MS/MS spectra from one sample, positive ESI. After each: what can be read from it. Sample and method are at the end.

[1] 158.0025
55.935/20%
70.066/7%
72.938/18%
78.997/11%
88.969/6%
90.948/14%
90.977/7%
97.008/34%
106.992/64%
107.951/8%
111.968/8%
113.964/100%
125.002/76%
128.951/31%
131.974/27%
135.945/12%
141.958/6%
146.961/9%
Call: Likely inorganic or metal-containing ion. A better scan would help confirm this. It comes off at 0.4 min.

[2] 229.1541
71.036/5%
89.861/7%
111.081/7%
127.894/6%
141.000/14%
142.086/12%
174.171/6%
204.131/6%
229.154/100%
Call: The ion is C11H21N2O3+. A better scan would help confirm this. It comes off at 0.4 min.

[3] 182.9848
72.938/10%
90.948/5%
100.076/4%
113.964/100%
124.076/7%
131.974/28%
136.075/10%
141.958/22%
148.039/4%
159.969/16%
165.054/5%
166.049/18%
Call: Likely inorganic or metal-containing ion. It comes off at 0.4 min.

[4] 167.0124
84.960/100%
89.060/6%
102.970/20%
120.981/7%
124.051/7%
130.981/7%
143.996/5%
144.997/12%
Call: Likely inorganic or metal-containing ion. It comes off at 0.4 min.

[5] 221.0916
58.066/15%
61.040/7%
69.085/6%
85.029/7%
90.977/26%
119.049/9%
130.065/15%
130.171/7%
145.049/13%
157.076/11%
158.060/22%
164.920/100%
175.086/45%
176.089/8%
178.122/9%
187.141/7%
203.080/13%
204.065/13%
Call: C11H13N2O3+; most likely C11H12N2O3 as [M+H]+. No structure assigned. Some main peaks are unassigned, so the spectrum may be mixed. It comes off at 0.4 min.

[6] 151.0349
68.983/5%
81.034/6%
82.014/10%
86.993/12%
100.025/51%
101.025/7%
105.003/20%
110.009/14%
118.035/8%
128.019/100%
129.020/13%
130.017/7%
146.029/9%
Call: Reads as magnesium adduct ion (MgC5H7N2O2+). It comes off at 0.4 min.

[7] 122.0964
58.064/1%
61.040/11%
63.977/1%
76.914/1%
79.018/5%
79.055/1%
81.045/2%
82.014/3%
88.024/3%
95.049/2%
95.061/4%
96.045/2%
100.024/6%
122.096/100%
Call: Tentative composition C8H12N+. A better scan would help confirm this. It comes off at 0.5 min.

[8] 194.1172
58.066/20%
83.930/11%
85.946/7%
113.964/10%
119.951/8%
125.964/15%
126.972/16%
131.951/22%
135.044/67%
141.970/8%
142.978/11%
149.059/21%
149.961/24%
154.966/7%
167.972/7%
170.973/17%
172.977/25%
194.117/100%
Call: The ion is C11H16NO2+. A better scan would help confirm this. It comes off at 0.5 min.

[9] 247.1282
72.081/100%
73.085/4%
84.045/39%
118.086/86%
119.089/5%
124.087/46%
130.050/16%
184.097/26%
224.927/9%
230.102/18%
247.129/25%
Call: [M+H]+ of C10H18N2O5; best candidate, uncertain: gamma-glutamylvaline, CC(C)C(NC(=O)CCC(N)C(=O)O)C(=O)O. Likely class: Carboxylic acids and derivatives. It comes off at 0.5 min.
Annotated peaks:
72.081: C4H10N+
84.045: C4H6NO+
118.086: C5H12NO2+
130.050: C5H8NO3+
184.097: C9H14NO3+
230.102: C10H16NO5+
247.129: C10H19N2O5+ (precursor)
Structure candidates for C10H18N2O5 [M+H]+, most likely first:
gamma-glutamylvaline, CC(C)C(NC(=O)CCC(N)C(=O)O)C(=O)O (0.69)
2-amino-5-[[(1S)-1-carboxybutyl]amino]-5-oxopentanoic acid, CCCC(NC(=O)CCC(N)C(=O)O)C(=O)O (0.04)
something else (0.27)

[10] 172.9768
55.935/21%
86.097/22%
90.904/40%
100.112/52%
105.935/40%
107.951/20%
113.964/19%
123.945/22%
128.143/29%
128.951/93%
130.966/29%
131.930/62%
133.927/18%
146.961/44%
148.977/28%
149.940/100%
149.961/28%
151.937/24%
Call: Likely inorganic or metal-containing ion. It comes off at 0.5 min.

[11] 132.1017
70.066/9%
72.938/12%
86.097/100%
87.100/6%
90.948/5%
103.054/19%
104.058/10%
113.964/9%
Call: Tentatively Leucine, CC(C)CC(N)C(=O)O or a related isomer (C6H13NO2, [M+H]+). It comes off at 0.5 min.
Annotated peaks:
70.066: C4H8N+
86.097: C5H12N+
Structure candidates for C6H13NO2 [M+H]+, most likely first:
Leucine, CC(C)CC(N)C(=O)O (0.56)
something else (0.44)

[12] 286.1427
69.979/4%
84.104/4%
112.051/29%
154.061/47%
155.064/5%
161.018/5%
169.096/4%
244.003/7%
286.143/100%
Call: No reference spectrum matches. No confident formula. Fragments with one fitting formula: 112.051 C4H6N3O+. It comes off at 0.5 min.

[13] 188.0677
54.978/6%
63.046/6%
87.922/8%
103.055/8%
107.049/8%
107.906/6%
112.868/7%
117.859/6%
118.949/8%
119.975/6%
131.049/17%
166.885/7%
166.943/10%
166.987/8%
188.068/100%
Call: Tentative composition C9H11NNaO2+. A better scan would help confirm this. It comes off at 0.5 min.

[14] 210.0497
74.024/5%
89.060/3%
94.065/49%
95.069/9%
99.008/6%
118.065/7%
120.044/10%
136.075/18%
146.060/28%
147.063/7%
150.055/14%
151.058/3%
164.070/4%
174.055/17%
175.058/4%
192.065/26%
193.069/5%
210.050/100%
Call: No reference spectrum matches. No confident formula. Fragments with one fitting formula: 99.008 C4H3O3+, 89.060 C4H9O2+. It comes off at 0.5 min.

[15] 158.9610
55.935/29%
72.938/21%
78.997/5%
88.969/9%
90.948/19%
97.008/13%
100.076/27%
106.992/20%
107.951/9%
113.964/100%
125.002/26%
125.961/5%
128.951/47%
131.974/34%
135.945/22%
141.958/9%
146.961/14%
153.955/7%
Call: Likely inorganic or metal-containing ion. It comes off at 0.5 min.

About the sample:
Species: Homo sapiens
Instrument: Q Exactive
Material: blood plasma
Dataset: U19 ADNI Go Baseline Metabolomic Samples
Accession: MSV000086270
